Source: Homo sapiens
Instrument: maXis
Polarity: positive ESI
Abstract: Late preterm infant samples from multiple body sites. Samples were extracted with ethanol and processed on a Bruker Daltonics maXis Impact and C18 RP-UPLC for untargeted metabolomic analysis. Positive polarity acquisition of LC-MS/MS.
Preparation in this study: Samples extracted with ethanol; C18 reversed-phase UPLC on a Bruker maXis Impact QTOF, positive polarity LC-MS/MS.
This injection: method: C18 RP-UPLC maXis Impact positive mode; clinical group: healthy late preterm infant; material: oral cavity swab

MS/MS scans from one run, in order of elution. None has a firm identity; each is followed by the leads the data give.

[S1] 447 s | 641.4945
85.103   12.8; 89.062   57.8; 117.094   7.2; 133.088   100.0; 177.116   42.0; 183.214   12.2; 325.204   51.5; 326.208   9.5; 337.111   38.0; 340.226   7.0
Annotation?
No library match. Formula: undetermined. By mass alone: 89.062 C4H9O2+, 85.103 C6H13+.

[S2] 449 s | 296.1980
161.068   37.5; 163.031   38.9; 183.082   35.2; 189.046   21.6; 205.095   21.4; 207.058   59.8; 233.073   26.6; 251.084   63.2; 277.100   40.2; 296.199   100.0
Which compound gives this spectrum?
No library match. Formula: undetermined.

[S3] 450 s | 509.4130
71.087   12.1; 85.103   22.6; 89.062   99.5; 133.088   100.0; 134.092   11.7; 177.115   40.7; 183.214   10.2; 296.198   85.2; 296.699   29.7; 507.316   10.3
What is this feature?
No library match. Formula: undetermined. By mass alone: 89.062 C4H9O2+, 85.103 C6H13+, 71.087 C5H11+.

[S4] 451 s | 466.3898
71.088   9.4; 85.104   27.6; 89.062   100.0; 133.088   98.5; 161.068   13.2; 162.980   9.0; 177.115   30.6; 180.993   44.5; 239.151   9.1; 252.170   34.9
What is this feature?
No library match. Formula: undetermined. By mass alone: 89.062 C4H9O2+.

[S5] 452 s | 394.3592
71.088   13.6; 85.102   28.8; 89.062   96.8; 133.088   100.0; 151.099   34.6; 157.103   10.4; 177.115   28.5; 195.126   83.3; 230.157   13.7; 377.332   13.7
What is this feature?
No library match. Formula: undetermined. Mass differences fit NH3 to 377.332. By mass alone: 89.062 C4H9O2+, 85.102 C6H13+.

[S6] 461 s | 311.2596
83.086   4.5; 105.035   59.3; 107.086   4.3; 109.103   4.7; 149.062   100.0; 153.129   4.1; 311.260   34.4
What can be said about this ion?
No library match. Formula candidates: C19H35O3+, score 0.82. If C19H35O3+: assigned ions: 153.129 C10H17O+, 109.103 C8H13+, 107.086 C8H11+, 105.035 C7H5O+, 83.086 C6H11+.

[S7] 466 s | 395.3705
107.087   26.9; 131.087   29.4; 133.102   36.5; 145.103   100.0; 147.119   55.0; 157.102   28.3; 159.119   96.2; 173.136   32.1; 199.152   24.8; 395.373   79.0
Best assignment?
Likely formula C29H50O2 ([M+H-2H2O]+, ion C29H47+). Likely class: Steroids and steroid derivatives. Estimated probability 0.90.
Fragment ions: m/z 107.087 C8H11+; m/z 131.087 C10H11+; m/z 133.102 C10H13+; m/z 145.103 C11H13+; m/z 147.119 C11H15+; m/z 157.102 C12H13+; m/z 159.119 C12H15+

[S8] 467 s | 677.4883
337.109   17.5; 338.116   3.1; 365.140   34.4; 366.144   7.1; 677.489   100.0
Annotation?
Ion formula probably C34H70NaO11+. This ion alone may not settle the call.

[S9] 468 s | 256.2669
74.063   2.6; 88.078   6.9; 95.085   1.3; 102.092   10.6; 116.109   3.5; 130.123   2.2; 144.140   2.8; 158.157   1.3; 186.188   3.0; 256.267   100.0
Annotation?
Tentatively Palmitamide, CCCCCCCCCCCCCCCC(N)=O or a related isomer (C16H33NO, [M+H]+). Likely class: Fatty Acyls. This scan alone may not settle the call. Estimated probability 0.61.
Candidates for C16H33NO [M+H]+, with the chance of each: Palmitamide, CCCCCCCCCCCCCCCC(N)=O 40%; N-methylpentadecanamide, CCCCCCCCCCCCCCC(=O)NC 4%; not listed 56%
Fragment ions: m/z 95.085 C7H11+; m/z 102.092 C5H12NO+; m/z 130.123 C7H16NO+; m/z 144.140 C8H18NO+; m/z 186.188 C11H24NO+; m/z 256.267 precursor

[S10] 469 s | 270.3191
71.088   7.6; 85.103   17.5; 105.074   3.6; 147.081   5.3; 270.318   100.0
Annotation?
Ion formula C18H40N+; adduct and structure open. Likely class: Organonitrogen compounds. This scan alone may not settle the call. Estimated probability 0.92.
Fragment ions: m/z 85.103 C6H13+; m/z 270.318 precursor

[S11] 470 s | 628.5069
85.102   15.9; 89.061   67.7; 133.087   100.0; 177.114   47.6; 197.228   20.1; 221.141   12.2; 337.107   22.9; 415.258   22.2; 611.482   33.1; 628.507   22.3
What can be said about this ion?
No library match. Formula: undetermined. Mass differences fit NH3 to 611.482. By mass alone: 89.061 C4H9O2+, 85.102 C6H13+.

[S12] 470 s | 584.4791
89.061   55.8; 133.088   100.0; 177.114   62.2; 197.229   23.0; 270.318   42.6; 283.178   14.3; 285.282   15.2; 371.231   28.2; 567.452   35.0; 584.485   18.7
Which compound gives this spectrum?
Ion formula probably C30H66NO9+. This scan alone may not settle the call. Estimated probability 0.80.
Fragment ions: m/z 89.061 C4H9O2+; m/z 133.088 C6H13O3+; m/z 177.114 C8H17O4+; m/z 270.318 C18H40N+; m/z 285.282 C18H37O2+; m/z 371.231 C16H35O9+; m/z 567.452 C30H63O9+

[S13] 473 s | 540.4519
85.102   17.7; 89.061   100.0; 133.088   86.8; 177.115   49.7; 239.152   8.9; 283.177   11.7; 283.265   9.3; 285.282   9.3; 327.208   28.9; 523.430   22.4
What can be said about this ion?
Ion formula probably C28H62NO8+. This scan alone may not settle the call. Estimated probability 0.75.
Fragment ions: m/z 85.102 C6H13+; m/z 283.177 C12H27O7+; m/z 283.265 C18H35O2+; m/z 285.282 C18H37O2+

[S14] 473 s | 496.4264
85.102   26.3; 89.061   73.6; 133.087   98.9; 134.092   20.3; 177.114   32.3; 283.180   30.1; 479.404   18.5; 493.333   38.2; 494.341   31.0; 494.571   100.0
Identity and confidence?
Ion formula probably C26H58NO7+. This scan alone may not settle the call.

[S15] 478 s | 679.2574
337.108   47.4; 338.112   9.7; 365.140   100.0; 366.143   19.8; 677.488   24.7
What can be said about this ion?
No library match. Formula candidates: C31H44NaO15+, score 0.12.

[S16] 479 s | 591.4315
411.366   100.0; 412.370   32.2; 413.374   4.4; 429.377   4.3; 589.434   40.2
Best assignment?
Ion formula probably C35H59O7+. This scan alone may not settle the call. Estimated probability 0.68.
Candidates for C35H58O7 [M+H]+, with the chance of each: CCC(CCC(C)C1CCC2C3C(=O)C=C4CC(OC5OC(CO)C(O)C(O)C5O)CCC4(C)C3CCC12C)C(C)C 18%; not listed 82%
Fragment ions: m/z 411.366 C29H47O+; m/z 429.377 C29H49O2+

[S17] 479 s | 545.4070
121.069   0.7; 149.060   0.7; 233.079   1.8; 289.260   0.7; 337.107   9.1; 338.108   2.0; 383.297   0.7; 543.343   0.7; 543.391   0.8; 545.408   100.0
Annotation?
Ion formula probably C28H58NaO8+. This ion alone may not settle the call.

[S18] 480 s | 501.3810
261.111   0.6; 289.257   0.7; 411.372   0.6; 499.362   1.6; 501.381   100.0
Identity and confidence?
Ion formula probably C26H54NaO7+. This ion alone may not settle the call.

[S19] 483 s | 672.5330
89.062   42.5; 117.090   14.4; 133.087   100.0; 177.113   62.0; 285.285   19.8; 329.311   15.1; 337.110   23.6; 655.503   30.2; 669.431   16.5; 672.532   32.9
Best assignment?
Likely formula C34H70O11 ([M+NH4]+, ion C34H74NO11+). Likely class: Organooxygen compounds. This scan alone may not settle the call. Estimated probability 0.81.
Candidates for C34H70O11 [M+NH4]+, with the chance of each: CCCCCCCCCCCCCCOCCOCCOCCOCCOCCOCCOCCOCCOCCOCCO 40%; not listed 60%
Fragment ions: m/z 89.062 C4H9O2+; m/z 117.090 C6H13O2+; m/z 133.087 C6H13O3+; m/z 177.113 C8H17O4+; m/z 655.503 C34H71O11+; m/z 672.532 precursor

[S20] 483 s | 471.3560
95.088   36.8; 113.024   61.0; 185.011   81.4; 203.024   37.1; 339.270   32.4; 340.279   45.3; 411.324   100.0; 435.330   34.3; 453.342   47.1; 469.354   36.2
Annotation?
Ion formula probably C29H47N2O3+. This scan alone may not settle the call.

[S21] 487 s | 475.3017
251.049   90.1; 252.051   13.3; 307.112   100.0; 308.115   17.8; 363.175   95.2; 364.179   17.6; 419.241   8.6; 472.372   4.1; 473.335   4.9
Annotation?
Likely formula C28H43O4P ([M+H]+, ion C28H44O4P+). Likely class: Organic phosphoric acids and derivatives. Estimated probability 0.90.
Candidates for C28H43O4P [M+H]+, with the chance of each: bis(2,4-ditert-butylphenyl) hydrogen phosphate, CC(C)(C)c1ccc(OP(=O)(O)Oc2ccc(C(C)(C)C)cc2C(C)(C)C)c(C(C)(C)C)c1 30%; bis(2,6-ditert-butylphenyl) hydrogen phosphate, CC(C)(C)c1cccc(C(C)(C)C)c1OP(=O)(O)Oc1c(C(C)(C)C)cccc1C(C)(C)C 7%; CC(C)(C)CC(C)(C)c1ccc(OP(=O)(O)Oc2ccc(C(C)(C)CC(C)(C)C)cc2)cc1 4%; bis(3,5-ditert-butylphenyl) hydrogen phosphate, CC(C)(C)c1cc(OP(=O)(O)Oc2cc(C(C)(C)C)cc(C(C)(C)C)c2)cc(C(C)(C)C)c1 3%; not listed 56%
Fragment ions: m/z 307.112 C16H20O4P+; m/z 363.175 C20H28O4P+

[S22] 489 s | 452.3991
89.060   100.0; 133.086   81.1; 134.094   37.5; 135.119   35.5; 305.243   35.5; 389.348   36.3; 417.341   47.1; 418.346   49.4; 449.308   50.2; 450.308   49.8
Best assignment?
Ion formula probably C24H54NO6+. This scan alone may not settle the call. Estimated probability 0.83.
Fragment ions: m/z 135.119 C10H15+

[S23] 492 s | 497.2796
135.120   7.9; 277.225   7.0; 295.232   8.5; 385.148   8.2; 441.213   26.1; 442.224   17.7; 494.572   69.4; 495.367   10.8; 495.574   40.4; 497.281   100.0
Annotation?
Ion formula probably C24H41N4O5S+. This scan alone may not settle the call.

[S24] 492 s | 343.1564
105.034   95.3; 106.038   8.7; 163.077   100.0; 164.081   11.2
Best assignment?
[M+H]+ of C20H22O5; best candidate, uncertain: Di(propylene glycol) dibenzoate, CC(COCC(C)OC(=O)c1ccccc1)OC(=O)c1ccccc1. Likely class: Benzene and substituted derivatives. Estimated probability 0.61.
Candidates for C20H22O5 [M+H]+, with the chance of each: Di(propylene glycol) dibenzoate, CC(COCC(C)OC(=O)c1ccccc1)OC(=O)c1ccccc1 61%; 2-(2-benzoyloxypropoxy)propyl benzoate, CC(COC(=O)c1ccccc1)OCC(C)OC(=O)c1ccccc1 11%; 3-(3-benzoyloxypropoxy)propyl benzoate, O=C(OCCCOCCCOC(=O)c1ccccc1)c1ccccc1 10%; 2-(1-benzoyloxypropan-2-yloxy)propyl benzoate, CC(COC(=O)c1ccccc1)OC(C)COC(=O)c1ccccc1 9%; not listed 9%
Fragment ions: m/z 105.034 C7H5O+; m/z 163.077 C10H11O2+

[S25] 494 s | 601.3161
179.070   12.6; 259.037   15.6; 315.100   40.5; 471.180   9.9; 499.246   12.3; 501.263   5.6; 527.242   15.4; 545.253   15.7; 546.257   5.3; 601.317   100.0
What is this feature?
Likely formula C28H51O10P ([M+Na]+, ion C28H51NaO10P+). This scan alone may not settle the call. Estimated probability 0.78.
Fragment ions: m/z 471.180 C20H33NaO9P+; m/z 527.242 C24H41NaO9P+; m/z 545.253 C24H43NaO10P+; m/z 601.317 precursor

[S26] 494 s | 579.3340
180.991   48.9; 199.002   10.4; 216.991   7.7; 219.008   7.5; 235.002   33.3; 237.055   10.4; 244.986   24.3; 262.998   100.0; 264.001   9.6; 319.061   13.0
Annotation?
Ion formula probably C28H52O10P+. This scan alone may not settle the call.

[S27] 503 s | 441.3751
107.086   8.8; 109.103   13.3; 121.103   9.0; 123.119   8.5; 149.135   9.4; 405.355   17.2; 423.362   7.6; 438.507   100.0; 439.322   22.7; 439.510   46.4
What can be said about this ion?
Ion formula C30H49O2+; adduct and structure open. This scan alone may not settle the call. Much of the strong signal is not assigned to this ion.

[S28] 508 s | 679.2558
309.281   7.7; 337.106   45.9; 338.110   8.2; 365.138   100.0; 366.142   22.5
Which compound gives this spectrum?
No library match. Formula candidates: C33H43O15+, score 0.20; C40H39O10+, score 0.12; C31H44NaO15+, score 0.09.

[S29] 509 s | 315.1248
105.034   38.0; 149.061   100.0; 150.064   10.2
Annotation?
[M+H]+ of C18H18O5; probably Diethylene glycol dibenzoate, O=C(OCCOCCOC(=O)c1ccccc1)c1ccccc1 or a near isomer. Estimated probability 0.89.
Candidates for C18H18O5 [M+H]+, with the chance of each: Diethylene glycol dibenzoate, O=C(OCCOCCOC(=O)c1ccccc1)c1ccccc1 45%; not listed 55%
Fragment ions: m/z 105.034 C7H5O+; m/z 149.061 C9H9O2+

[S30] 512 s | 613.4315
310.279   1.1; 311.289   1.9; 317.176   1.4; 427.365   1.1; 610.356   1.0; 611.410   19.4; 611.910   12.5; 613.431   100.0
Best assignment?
Ion formula probably C32H62NaO9+. This ion alone may not settle the call.

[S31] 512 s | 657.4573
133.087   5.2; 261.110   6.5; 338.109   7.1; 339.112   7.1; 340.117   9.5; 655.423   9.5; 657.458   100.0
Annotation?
Ion formula C34H66NaO10+; adduct and structure open. This scan alone may not settle the call.

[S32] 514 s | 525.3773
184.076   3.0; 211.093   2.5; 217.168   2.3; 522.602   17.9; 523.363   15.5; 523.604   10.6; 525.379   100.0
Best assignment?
Ion formula probably C28H54NaO7+. This scan alone may not settle the call.

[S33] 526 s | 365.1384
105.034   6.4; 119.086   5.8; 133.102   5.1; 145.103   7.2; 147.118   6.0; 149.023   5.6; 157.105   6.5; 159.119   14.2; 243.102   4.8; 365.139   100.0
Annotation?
Ion formula probably C20H22NaO5+. This scan alone may not settle the call. Estimated probability 0.79.
Fragment ions: m/z 105.034 C7H5O+; m/z 119.086 C9H11+; m/z 133.102 C10H13+; m/z 145.103 C11H13+; m/z 147.118 C11H15+; m/z 149.023 C8H5O3+; m/z 365.139 precursor

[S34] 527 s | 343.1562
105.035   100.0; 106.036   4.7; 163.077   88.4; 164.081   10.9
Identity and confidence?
[M+H]+ of C20H22O5; best candidate, uncertain: Di(propylene glycol) dibenzoate, CC(COCC(C)OC(=O)c1ccccc1)OC(=O)c1ccccc1. Likely class: Benzene and substituted derivatives. Estimated probability 0.61.
Candidates for C20H22O5 [M+H]+, with the chance of each: Di(propylene glycol) dibenzoate, CC(COCC(C)OC(=O)c1ccccc1)OC(=O)c1ccccc1 61%; 2-(2-benzoyloxypropoxy)propyl benzoate, CC(COC(=O)c1ccccc1)OCC(C)OC(=O)c1ccccc1 11%; 3-(3-benzoyloxypropoxy)propyl benzoate, O=C(OCCCOCCCOC(=O)c1ccccc1)c1ccccc1 10%; 2-(1-benzoyloxypropan-2-yloxy)propyl benzoate, CC(COC(=O)c1ccccc1)OC(C)COC(=O)c1ccccc1 9%; not listed 9%
Fragment ions: m/z 105.035 C7H5O+; m/z 163.077 C10H11O2+
